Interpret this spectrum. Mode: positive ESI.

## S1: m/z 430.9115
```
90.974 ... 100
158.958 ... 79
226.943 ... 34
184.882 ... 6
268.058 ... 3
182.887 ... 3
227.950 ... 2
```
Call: Likely inorganic or metal-containing ion. A better scan would help confirm this. Elutes at 731 s.

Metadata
Organism or sample type: Homo sapiens
Acquired on: maXis
Preparation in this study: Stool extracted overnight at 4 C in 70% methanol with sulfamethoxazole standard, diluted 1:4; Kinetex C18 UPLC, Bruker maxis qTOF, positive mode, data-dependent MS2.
This injection: clinical group: inflammatory bowel disease; material: blood serum
Data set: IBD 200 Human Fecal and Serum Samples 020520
